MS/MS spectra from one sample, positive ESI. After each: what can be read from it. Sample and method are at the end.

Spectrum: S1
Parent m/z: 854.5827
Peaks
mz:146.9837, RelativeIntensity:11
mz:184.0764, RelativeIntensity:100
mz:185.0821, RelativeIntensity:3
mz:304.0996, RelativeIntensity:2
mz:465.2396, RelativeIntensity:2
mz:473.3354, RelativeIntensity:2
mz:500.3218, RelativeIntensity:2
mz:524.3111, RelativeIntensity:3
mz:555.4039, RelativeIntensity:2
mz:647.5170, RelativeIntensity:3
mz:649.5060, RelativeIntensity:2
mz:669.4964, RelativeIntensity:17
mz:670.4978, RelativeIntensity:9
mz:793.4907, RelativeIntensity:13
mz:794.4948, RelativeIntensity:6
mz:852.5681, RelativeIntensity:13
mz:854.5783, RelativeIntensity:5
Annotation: Tentative composition C45H86NNaO10P+. This ion alone may not settle the call. RT = 686 s

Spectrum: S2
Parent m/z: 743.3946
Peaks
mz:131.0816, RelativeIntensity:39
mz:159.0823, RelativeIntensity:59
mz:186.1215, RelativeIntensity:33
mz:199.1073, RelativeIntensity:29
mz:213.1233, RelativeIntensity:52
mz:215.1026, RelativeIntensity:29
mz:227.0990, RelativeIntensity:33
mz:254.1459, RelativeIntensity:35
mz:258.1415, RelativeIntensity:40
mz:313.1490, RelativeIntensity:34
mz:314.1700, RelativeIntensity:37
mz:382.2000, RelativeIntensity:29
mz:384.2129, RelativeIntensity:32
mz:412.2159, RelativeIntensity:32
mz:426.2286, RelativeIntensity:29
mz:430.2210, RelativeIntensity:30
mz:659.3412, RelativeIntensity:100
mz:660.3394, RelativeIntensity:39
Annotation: Formula: undetermined. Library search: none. RT = 174 s

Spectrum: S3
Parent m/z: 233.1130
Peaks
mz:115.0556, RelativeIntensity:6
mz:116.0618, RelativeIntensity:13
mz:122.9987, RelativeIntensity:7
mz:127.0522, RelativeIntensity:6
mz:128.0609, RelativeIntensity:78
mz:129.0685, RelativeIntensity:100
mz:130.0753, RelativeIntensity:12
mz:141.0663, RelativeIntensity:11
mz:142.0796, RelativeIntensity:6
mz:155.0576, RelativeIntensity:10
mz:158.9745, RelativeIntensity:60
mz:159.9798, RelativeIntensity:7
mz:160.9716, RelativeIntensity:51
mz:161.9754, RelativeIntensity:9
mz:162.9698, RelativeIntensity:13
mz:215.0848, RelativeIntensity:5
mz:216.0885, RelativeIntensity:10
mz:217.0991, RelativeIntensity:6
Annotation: Tentative composition C12H18NaO3+. This ion alone may not settle the call. RT = 201 s.
Assigned peaks: 116.0618 C9H8+•; 128.0609 C10H8+•; 129.0685 C10H9+ (C2H9NaO3 lost)

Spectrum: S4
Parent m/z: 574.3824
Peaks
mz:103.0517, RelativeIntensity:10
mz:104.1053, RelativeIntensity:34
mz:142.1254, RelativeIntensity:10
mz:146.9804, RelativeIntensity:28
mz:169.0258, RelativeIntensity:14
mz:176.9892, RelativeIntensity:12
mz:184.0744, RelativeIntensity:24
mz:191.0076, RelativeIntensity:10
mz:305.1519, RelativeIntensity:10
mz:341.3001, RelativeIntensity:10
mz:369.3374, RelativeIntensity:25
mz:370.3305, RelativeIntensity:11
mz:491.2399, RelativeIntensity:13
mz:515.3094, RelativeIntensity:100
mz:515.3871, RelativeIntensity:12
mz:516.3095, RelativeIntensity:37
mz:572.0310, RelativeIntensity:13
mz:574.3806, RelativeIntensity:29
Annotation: A weak lead: LPC 20:0, C28H58NO7P, [M+Na]+. RT = 464 s.
Assigned peaks: 104.1053 C5H14NO+; 146.9804 C2H5NaO4P+; 191.0076 C4H9NaO5P+; 369.3374 C26H43N+•; 370.3305 C22H44NO3+; 515.3094 C25H49NaO7P+ (C3H9N lost); 574.3806 precursor

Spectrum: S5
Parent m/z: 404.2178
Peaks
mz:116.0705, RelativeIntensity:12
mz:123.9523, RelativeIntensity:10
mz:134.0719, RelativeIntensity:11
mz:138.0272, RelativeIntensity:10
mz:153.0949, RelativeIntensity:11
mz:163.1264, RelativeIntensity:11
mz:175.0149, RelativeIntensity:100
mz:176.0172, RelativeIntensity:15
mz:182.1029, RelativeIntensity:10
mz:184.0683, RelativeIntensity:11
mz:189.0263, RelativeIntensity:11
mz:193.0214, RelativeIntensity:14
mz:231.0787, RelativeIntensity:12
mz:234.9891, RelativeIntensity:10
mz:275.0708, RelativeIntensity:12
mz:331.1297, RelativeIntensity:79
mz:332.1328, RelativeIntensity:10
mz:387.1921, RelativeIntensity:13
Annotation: Precursor loses NH3 to 387.1921. Fragments with one fitting formula: 116.0705 C5H10NO2+. Formula: undetermined. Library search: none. RT = 293 s

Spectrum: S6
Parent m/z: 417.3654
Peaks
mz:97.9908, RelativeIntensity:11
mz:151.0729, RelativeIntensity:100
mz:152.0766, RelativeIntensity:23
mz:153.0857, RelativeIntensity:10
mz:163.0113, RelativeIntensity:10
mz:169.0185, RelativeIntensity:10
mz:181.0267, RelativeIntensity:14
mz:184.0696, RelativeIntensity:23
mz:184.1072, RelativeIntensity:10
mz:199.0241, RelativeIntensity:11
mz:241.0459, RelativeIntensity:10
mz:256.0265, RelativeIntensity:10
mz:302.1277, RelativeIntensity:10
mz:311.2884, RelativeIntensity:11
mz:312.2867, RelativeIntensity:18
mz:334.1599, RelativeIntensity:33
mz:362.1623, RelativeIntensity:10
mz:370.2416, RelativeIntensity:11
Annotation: Formula: undetermined. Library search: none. RT = 607 s

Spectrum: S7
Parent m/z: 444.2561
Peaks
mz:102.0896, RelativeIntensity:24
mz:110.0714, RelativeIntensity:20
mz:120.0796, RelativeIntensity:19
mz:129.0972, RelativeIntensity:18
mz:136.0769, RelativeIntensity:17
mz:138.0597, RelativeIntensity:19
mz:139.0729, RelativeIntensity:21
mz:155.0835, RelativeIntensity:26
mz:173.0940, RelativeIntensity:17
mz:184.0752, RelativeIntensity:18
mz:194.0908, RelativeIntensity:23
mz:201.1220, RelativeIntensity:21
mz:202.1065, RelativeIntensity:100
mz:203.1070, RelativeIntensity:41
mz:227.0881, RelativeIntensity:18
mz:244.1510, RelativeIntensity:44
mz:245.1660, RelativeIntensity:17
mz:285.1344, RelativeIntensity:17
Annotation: Fragments with one fitting formula: 120.0796 C8H10N+. Often a marker: 120.0796 (phenylalanine immonium); isomers are possible. Formula: undetermined. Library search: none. RT = 174 s

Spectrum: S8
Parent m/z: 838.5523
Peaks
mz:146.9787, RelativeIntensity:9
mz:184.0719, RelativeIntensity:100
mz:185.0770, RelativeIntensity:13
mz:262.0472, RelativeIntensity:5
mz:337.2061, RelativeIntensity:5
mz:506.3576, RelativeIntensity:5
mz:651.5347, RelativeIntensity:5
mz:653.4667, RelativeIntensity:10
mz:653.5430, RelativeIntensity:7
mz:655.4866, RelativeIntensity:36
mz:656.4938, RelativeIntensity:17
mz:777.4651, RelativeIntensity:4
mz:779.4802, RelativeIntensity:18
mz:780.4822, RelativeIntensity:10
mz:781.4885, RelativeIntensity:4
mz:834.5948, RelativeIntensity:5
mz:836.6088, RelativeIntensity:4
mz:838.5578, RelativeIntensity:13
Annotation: Tentative composition C46H81NO10P+. Class: Glycerophospholipids. A better scan would help confirm this. RT = 564 s.
Assigned peaks: 506.3576 C26H53NO6P+; 653.4667 C34H70O9P+ (C12H11NO lost); 779.4802 C43H72O10P+ (C3H9N lost); 780.4822 C42H71NO10P+ (C4H10 lost); 838.5578 precursor

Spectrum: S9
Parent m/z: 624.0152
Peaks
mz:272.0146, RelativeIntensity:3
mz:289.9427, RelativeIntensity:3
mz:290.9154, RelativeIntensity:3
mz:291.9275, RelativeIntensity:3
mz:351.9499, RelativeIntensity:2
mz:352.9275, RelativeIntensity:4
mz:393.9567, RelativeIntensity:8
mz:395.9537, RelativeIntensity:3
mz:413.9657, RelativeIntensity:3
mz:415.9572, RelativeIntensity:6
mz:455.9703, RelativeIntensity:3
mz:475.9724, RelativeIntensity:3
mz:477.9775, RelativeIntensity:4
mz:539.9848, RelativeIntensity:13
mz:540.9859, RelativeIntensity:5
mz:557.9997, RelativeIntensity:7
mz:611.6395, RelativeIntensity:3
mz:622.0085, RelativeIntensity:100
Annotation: Likely inorganic or metal-containing ion. RT = 954 s

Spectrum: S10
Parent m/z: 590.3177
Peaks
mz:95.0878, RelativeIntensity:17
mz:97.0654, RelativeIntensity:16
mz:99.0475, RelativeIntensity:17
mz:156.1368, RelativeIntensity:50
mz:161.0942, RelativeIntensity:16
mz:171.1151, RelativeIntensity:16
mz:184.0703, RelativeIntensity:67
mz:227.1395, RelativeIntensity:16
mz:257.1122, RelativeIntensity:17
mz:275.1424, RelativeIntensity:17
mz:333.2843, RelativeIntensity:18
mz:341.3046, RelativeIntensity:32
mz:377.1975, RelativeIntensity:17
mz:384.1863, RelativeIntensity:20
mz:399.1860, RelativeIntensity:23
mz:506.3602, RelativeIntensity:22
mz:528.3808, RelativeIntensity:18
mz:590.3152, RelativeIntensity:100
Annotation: Fragments with one fitting formula: 97.0654 C6H9O+. Formula: undetermined. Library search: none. RT = 493 s

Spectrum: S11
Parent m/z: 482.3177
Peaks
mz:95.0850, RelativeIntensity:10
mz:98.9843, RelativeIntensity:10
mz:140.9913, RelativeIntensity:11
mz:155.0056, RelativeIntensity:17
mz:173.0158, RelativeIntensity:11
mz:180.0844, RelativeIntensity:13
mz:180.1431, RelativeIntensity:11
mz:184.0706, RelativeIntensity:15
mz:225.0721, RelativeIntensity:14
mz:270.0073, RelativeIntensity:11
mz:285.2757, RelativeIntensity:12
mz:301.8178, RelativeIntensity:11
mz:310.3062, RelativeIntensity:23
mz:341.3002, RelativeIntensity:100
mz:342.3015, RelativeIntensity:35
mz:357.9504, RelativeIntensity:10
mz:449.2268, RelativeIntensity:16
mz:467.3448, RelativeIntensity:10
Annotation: Precursor loses C2H8NO4P to 341.3002. Fragments with one fitting formula: 95.0850 C7H11+. Formula: undetermined. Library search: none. RT = 499 s

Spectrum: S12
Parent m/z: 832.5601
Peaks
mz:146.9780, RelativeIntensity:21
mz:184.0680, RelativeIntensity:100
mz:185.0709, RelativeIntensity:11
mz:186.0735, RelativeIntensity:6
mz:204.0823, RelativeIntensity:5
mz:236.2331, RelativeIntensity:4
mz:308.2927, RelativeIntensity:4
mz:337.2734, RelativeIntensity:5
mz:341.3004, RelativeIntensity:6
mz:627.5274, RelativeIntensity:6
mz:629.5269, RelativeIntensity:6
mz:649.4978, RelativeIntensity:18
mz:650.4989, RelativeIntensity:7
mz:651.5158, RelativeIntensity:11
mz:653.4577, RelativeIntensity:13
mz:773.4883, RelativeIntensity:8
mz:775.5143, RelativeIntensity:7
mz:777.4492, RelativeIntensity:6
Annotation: Tentative composition C44H83NO11P+. A better scan would help confirm this. RT = 591 s

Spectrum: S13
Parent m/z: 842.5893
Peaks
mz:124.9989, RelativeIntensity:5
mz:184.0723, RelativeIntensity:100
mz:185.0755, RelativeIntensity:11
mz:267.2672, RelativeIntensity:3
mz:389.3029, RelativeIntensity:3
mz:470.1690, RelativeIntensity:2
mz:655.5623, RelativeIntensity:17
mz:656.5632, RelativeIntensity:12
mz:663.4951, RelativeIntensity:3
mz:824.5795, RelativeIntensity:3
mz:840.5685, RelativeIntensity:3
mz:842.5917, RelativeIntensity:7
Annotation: C46H85NO10P+; most likely C46H84NO10P as [M+H]+. No structure assigned. RT = 651 s.
Assigned peaks: 124.9989 C2H6O4P+; 655.5623 C43H75O4+ (C3H10NO6P lost); 842.5917 precursor

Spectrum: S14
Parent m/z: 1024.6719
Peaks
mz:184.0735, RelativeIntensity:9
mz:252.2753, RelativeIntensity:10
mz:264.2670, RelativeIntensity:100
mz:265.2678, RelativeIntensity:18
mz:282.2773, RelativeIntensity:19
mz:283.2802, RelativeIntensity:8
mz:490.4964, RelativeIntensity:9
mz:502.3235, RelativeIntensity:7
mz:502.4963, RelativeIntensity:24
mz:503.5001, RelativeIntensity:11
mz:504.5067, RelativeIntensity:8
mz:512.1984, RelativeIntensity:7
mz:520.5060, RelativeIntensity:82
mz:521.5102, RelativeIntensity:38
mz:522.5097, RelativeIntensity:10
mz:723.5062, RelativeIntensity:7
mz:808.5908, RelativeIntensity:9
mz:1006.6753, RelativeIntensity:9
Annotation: Tentatively iGb3Cer d18:1/16:0, CCCCCCCCCCCCCC=CC(O)C(COC1OC(CO)C(OC2OC(CO)C(O)C(OC3OC(CO)C(O)C(O)C3O)C2O)C(O)C1O)NC(=O)CCCCCCCCCCCCCCC or a related isomer (C52H97NO18, [M+H]+). Class: Sphingolipids. RT = 616 s.
Ranked candidates for C52H97NO18 [M+H]+: CCCCCCCCCCCCCC=CC(O)C(COC1OC(CO)C(OC2OC(CO)C(OC3OC(CO)C(O)C(O)C3O)C(O)C2O)C(O)C1O)NC(=O)CCCCCCCCCCCCCCC, p=20%; iGb3Cer d18:1/16:0, CCCCCCCCCCCCCC=CC(O)C(COC1OC(CO)C(OC2OC(CO)C(O)C(OC3OC(CO)C(O)C(O)C3O)C2O)C(O)C1O)NC(=O)CCCCCCCCCCCCCCC, p=10%; CCCCCCCCCCCCCC=CC(O)C(COC1OC(COC2OC(COC3OC(CO)C(O)C(O)C3O)C(O)C(O)C2O)C(O)C(O)C1O)NC(=O)CCCCCCCCCCCCCCC, p=6%; none of these, p=64%
Assigned peaks: 264.2670 C18H34N+; 282.2773 C18H36NO+; 490.4964 C33H64NO+; 502.4963 C34H64NO+

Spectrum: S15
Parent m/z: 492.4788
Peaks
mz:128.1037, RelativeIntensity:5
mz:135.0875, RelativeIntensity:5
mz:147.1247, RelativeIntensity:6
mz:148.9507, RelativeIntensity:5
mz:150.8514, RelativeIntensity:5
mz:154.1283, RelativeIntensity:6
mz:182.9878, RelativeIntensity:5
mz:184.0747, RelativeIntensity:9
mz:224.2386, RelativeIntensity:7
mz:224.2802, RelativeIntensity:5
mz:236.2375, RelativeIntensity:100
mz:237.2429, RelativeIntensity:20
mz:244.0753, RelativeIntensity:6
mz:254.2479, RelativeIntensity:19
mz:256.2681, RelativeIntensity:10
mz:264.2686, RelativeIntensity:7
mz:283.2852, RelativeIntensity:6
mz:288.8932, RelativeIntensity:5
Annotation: Composition C32H62NO2+; not identified further. A better scan would help confirm this. RT = 738 s.
Assigned peaks: 236.2375 C16H30N+; 254.2479 C16H32NO+; 264.2686 C18H34N+

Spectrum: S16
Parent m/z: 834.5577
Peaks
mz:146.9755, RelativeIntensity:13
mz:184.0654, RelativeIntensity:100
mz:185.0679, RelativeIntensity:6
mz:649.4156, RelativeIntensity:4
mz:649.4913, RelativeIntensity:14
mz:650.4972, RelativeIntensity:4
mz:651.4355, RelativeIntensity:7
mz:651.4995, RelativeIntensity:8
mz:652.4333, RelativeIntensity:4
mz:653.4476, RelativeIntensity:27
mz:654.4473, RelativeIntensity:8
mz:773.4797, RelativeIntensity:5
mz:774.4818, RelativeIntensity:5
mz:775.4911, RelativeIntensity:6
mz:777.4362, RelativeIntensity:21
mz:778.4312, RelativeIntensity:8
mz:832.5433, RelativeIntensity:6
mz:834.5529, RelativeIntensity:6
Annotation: Tentative composition C45H82NNaO9P+. RT = 577 s

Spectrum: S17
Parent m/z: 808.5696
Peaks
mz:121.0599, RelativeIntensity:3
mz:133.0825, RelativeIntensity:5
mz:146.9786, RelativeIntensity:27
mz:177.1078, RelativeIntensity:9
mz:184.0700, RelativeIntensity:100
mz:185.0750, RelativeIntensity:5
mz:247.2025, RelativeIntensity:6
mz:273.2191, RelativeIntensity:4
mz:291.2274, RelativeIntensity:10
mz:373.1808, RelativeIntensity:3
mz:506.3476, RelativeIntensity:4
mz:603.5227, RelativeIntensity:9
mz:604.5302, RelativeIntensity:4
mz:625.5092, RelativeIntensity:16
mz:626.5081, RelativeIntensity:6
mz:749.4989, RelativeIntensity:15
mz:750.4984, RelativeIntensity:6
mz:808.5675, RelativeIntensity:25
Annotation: Tentative composition C42H83NO11P+. The call may need more than this one scan. RT = 400 s

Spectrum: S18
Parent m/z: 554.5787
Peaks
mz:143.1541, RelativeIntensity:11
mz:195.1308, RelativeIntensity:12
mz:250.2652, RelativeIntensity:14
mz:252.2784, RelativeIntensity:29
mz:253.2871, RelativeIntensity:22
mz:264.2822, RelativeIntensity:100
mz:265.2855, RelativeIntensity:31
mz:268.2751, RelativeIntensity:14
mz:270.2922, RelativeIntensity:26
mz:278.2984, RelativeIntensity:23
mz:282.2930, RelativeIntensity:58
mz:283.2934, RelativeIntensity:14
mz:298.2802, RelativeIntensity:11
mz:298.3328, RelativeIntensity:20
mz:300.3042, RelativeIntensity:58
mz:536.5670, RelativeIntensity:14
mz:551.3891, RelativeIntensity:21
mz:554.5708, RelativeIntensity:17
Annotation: Precursor loses H2O to 536.5670. Fragments with one fitting formula: 143.1541 C8H19N2+. Formula: undetermined. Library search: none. RT = 786 s

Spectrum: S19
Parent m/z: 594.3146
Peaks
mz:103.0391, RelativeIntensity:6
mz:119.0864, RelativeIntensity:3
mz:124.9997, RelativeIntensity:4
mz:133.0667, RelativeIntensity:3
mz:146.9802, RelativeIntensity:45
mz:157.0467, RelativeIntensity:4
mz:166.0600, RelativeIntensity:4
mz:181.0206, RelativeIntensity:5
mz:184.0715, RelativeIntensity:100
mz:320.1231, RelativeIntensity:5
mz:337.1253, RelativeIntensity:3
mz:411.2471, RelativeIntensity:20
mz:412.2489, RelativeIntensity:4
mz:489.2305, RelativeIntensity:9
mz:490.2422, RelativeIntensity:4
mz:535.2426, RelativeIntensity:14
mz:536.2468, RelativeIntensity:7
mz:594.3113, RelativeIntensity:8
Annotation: Tentative composition C29H50NNaO8P+. This ion alone may not settle the call. RT = 365 s.
Assigned peaks: 103.0391 C4H7O3+; 146.9802 C2H5NaO4P+; 157.0467 C5H10NaO4+; 535.2426 C26H41NaO8P+ (C3H9N lost); 594.3113 precursor

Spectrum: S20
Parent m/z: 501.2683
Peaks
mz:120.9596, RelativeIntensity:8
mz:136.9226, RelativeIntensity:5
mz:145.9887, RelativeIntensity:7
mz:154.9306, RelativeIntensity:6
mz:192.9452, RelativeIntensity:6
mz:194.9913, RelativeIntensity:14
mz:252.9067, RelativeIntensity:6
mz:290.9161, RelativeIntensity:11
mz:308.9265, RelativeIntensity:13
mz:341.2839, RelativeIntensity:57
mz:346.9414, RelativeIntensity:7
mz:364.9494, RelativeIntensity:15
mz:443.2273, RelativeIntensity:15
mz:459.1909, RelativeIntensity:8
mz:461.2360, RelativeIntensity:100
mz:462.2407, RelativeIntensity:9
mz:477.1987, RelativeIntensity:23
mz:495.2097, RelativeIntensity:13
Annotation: Candidate ion formulas, none certain: C25H41O10+ (score 0.08, explains 42%). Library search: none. RT = 406 s

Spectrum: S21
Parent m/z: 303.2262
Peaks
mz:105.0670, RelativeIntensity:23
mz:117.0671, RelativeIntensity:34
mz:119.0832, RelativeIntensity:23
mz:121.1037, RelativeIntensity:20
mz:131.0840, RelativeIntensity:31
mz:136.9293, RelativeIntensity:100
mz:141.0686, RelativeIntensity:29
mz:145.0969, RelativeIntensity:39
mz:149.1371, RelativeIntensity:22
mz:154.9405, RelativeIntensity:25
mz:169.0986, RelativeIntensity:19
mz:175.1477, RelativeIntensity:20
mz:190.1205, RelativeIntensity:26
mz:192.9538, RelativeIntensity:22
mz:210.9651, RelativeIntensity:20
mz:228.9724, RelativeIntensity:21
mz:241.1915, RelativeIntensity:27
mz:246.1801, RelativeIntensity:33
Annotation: Formula: undetermined. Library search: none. RT = 400 s

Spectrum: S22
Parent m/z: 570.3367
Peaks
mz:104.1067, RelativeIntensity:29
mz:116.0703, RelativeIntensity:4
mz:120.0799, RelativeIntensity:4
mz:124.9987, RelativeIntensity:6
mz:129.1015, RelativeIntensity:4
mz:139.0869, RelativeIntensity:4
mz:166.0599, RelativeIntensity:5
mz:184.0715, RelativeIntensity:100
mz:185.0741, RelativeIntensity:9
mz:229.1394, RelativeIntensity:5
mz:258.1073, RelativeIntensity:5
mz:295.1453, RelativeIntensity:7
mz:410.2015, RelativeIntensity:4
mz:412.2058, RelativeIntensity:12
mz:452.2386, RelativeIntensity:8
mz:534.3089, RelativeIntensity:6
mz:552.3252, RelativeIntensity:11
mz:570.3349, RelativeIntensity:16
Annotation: A weak lead: LPC 18:1;O3, C26H52NO10P, [M+H]+. A better scan would help confirm this. RT = 178 s.
Assigned peaks: 104.1067 C5H14NO+; 116.0703 C5H10NO2+; 124.9987 C2H6O4P+; 258.1073 C8H21NO6P+; 412.2058 C17H35NO8P+ (C9H18O2 lost); 452.2386 C20H39NO8P+ (C6H14O2 lost); 552.3252 C26H51NO9P+ (H2O lost); 570.3349 precursor

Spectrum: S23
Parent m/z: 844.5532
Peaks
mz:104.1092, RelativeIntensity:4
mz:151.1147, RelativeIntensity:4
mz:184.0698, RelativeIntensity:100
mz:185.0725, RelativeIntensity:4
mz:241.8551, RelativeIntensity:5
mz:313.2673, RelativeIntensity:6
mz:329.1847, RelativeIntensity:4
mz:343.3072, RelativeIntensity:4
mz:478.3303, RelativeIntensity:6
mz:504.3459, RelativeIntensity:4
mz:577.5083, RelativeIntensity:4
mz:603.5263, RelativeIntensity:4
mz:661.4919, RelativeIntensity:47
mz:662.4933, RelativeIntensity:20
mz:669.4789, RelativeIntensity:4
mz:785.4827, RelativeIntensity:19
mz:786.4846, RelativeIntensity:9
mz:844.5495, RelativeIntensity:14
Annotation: Precursor loses C3H9N to 785.4827. Formula: undetermined. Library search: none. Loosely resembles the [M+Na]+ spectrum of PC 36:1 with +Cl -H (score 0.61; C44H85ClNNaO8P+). RT = 497 s

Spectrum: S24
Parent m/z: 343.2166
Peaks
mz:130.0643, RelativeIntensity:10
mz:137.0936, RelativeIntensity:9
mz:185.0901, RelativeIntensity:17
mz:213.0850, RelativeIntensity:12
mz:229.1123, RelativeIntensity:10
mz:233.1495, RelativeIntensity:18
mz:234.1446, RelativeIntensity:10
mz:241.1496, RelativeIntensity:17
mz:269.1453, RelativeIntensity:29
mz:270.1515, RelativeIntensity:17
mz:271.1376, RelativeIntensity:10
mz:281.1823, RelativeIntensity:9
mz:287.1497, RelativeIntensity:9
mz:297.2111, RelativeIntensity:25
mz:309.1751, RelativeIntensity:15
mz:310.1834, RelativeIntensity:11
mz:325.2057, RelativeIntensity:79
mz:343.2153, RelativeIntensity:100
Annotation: Precursor loses H2O to 325.2057, CH2O2 to 297.2111. Fragments with one fitting formula: 130.0643 C9H8N+. Formula: undetermined. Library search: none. RT = 509 s

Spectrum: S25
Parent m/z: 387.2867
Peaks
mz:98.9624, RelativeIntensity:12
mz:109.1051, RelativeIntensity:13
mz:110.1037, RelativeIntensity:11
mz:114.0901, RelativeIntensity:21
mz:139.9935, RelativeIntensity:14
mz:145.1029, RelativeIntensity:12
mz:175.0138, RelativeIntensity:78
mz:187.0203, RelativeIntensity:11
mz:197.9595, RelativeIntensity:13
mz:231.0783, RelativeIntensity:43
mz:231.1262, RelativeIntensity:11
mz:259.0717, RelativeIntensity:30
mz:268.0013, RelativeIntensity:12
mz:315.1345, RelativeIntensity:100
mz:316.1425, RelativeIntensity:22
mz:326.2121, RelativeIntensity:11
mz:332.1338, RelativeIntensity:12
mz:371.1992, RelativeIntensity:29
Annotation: Tentative composition C25H39O3+. Possibly formed in the source. Much of the strong signal is not assigned to this ion. RT = 348 s

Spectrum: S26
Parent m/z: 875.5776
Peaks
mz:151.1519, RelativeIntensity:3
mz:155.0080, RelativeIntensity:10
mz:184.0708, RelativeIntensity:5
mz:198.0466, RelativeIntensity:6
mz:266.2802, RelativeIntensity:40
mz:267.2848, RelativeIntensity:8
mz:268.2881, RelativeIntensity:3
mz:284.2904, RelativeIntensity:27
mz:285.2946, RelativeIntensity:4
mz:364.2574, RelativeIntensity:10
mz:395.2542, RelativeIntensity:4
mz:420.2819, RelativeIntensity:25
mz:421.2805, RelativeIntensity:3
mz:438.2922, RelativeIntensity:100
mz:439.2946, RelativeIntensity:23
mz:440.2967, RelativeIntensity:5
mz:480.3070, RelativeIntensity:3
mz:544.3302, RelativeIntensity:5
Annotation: Tentative composition C42H89N2O12P2+. RT = 369 s.
Assigned peaks: 155.0080 C5H3N2O4+; 364.2574 C18H39NO4P+

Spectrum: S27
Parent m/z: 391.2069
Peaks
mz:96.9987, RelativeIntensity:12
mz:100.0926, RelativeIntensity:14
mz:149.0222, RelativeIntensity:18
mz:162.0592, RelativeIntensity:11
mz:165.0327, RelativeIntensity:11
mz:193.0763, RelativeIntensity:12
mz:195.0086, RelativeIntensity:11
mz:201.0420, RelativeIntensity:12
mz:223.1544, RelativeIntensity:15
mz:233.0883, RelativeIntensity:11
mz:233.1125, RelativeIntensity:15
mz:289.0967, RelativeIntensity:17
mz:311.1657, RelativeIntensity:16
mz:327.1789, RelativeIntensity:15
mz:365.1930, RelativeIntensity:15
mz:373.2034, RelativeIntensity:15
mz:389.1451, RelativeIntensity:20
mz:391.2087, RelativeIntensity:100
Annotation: Tentative composition C20H32NaO6+. Much of the strong signal is not assigned to this ion. RT = 197 s

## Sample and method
Sample origin: Homo sapiens
Instrument: maXis
Material: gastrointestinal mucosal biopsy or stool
Method: organic extract, maXis
Data set: Human dataset
Keywords: Human, Gastrointestinal tract
